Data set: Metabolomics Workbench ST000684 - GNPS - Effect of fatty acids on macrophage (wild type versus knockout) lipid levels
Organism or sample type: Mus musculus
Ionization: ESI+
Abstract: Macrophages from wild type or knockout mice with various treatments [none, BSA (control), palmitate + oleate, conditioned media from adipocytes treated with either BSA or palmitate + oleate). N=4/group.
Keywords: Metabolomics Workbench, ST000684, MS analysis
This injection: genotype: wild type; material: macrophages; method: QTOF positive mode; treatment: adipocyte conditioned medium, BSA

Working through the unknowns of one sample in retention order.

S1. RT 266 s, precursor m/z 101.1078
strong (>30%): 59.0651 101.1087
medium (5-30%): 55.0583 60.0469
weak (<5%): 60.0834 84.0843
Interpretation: Ion C5H13N2+, likely [M+H]+ of C5H12N2; structure open.

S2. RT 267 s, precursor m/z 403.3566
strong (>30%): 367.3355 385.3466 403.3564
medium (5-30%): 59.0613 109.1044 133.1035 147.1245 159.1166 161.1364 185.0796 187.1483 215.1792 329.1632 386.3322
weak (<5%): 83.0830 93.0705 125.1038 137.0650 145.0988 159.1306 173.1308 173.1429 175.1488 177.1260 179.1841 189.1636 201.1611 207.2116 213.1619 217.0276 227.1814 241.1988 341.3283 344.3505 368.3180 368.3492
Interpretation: Ion C27H47O2+, likely [M+H]+ of C27H46O2; structure open. Likely class: Steroids and steroid derivatives.
Peaks:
159.1166: C12H15+
187.1483: C14H19+
189.1636: C14H21+
215.1792: C16H23+ (loss of C11H24O2)
367.3355: C27H43+ (loss of 2 H2O)
385.3466: C27H45O+ (loss of H2O)
403.3564: precursor
Chance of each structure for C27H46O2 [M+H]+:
5Alpha-Cholestan-3Beta-Ol-6-One, CC(C)CCCC(C)C1CCC2C3CC(=O)C4CC(O)CCC4(C)C3CCC12C (0.09)
CC(C)CCCC(C)C1CC(O)C2C3=C(CCC12C)C1(C)CCC(O)CC1CC3 (0.07)
7alpha-Hydroxycholesterol, CC(C)CCCC(C)C1CCC2C3C(O)C=C4CC(O)CCC4(C)C3CCC12C (0.07)
CC(C)CCCC(C)C1CCC2C3CC=C4CC(O)CCC4(C)C3C(O)CC12C (0.04)
CC(C)CCCC(C)C1CCC2C3CC4OC45CC(O)CCC5(C)C3CCC12C (0.04)
not listed (0.69)

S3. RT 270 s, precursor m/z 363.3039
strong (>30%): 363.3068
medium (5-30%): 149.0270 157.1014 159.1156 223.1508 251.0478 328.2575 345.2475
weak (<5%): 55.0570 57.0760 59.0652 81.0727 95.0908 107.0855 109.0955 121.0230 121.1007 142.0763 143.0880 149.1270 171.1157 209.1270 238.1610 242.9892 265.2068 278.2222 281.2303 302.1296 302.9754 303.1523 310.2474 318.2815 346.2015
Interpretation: Losses from the precursor: CH3NO to 318.2815. By mass alone: 157.1014 C12H13+, 121.1007 C9H13+, 107.0855 C8H11+. No confident formula. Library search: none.

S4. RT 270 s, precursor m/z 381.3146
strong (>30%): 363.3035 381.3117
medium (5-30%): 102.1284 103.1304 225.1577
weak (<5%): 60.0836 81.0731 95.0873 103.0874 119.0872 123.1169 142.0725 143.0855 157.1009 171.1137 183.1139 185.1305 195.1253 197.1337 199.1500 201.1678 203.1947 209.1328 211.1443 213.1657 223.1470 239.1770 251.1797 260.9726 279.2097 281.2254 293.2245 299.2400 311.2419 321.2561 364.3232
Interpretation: Losses from the precursor: H2O to 363.3035. By mass alone: 157.1009 C12H13+, 143.0855 C11H11+, 123.1169 C9H15+, 102.1284 C6H16N+. No confident formula. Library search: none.

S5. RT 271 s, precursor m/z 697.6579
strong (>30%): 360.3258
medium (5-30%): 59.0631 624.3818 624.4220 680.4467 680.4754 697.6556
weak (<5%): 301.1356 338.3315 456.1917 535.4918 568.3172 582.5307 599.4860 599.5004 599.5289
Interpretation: A weak lead: FA 22:1 amide, C22H43NO, [2M+Na]+. This ion alone may not settle the call.
Peaks:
360.3258: C24H42NO+
697.6556: precursor

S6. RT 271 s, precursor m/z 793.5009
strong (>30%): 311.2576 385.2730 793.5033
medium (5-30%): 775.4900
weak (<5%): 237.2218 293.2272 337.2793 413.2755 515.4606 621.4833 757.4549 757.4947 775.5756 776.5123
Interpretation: Ion formula probably C44H74O10P+.
Peaks:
311.2576: C19H35O3+
775.4900: C44H72O9P+ (loss of H2O)
793.5033: precursor

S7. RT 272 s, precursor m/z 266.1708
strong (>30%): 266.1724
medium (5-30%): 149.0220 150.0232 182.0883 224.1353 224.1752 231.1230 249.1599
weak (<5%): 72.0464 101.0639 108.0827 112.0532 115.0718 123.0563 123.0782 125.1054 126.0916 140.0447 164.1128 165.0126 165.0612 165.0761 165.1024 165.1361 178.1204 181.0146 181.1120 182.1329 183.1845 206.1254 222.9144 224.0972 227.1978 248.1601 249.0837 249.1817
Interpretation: Losses from the precursor: H2O to 248.1601. No confident formula. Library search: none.

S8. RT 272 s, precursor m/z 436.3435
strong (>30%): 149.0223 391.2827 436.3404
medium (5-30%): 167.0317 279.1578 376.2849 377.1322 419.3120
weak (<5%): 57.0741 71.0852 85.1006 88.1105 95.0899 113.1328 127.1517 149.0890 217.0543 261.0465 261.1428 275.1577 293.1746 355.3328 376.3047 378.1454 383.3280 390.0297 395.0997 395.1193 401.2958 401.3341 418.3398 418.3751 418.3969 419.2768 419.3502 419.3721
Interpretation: Ion C26H46NO4+, likely [M+NH4]+ of C26H42O4; structure open. Likely class: Benzene and substituted derivatives. A better scan would help confirm this.
Peaks:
71.0852: C5H11+
113.1328: C8H17+
149.0223: C8H5O3+
279.1578: C16H23O4+ (loss of C10H23N)
376.2849: C23H38NO3+ (loss of C3H8O)
391.2827: C24H39O4+ (loss of C2H7N)
436.3404: precursor
Chance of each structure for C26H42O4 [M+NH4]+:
Diisononyl phthalate, CC(C)CCCCCCOC(=O)c1ccccc1C(=O)OCCCCCCC(C)C (0.30)
Dinonyl phthalate, CCCCCCCCCOC(=O)c1ccccc1C(=O)OCCCCCCCCC (0.15)
Octyl decyl phthalate, CCCCCCCCCCOC(=O)c1ccccc1C(=O)OCCCCCCCC (0.11)
bis(3,5,5-trimethylhexyl) benzene-1,4-dicarboxylate, CC(CCOC(=O)c1ccc(C(=O)OCCC(C)CC(C)(C)C)cc1)CC(C)(C)C (0.04)
bis(3,5,5-trimethylhexyl) benzene-1,3-dicarboxylate, CC(CCOC(=O)c1cccc(C(=O)OCCC(C)CC(C)(C)C)c1)CC(C)(C)C (0.04)
not listed (0.36)

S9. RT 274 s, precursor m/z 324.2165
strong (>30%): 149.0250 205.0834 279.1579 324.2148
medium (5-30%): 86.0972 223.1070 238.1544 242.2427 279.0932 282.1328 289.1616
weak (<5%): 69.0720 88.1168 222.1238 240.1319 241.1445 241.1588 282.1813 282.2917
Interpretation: Ion formula probably C18H30NO4+. A better scan would help confirm this.

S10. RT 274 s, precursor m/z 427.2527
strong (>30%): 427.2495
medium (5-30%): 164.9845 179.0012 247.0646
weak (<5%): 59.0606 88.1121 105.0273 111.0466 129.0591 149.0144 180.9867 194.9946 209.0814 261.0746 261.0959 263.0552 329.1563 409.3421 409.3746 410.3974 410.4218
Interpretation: By mass alone: 88.1121 C5H14N+, 59.0606 C2H7N2+. No confident formula. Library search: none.

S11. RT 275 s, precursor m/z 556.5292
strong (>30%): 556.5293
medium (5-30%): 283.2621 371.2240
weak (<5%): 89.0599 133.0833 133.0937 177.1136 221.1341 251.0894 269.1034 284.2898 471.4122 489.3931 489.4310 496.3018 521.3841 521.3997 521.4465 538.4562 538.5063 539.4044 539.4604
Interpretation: Ion formula probably C34H70NO4+.
Peaks:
283.2621: C18H35O2+
556.5293: precursor

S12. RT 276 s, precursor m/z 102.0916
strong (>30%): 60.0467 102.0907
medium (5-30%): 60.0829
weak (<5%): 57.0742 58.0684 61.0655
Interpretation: Ion formula probably C5H12NO+.

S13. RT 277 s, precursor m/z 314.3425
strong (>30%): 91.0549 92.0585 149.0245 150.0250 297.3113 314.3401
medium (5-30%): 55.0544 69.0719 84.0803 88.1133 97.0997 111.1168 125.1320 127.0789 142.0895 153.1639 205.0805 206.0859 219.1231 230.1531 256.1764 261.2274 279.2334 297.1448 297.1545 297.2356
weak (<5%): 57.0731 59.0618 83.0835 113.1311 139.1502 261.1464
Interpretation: By mass alone: 111.1168 C8H15+, 91.0549 C7H7+, 84.0803 C5H10N+, 55.0544 C4H7+. Possible markers: 91.0549 (benzyl or tropylium). No confident formula. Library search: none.

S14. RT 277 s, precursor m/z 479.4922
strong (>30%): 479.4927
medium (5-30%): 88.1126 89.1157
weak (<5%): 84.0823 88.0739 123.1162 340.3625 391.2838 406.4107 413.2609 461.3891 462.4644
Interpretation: Losses from the precursor: NH3 to 462.4644. Formula candidates: C31H63N2O+ 0.83. If right, neutral C31H62N2O, [M+H]+. Assuming C31H63N2O+: assigned ions: 462.4644 C31H60NO+, 123.1162 C9H15+, 88.1126 C5H14N+. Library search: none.

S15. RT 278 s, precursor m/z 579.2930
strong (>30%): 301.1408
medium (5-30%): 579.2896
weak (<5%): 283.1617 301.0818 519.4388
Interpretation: Ion formula probably C32H44NaO8+.
Peaks:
301.1408: C16H22NaO4+
579.2896: precursor

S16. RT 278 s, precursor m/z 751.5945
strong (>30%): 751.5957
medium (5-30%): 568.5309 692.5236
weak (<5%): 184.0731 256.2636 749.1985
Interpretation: A weak lead: SM 35:0;O4, C40H83N2O8P, [M+H]+.
Peaks:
184.0731: C5H15NO4P+
256.2636: C16H34NO+
568.5309: C35H70NO4+ (loss of C5H14NO4P)
692.5236: C37H75NO8P+ (loss of C3H9N)
751.5957: precursor
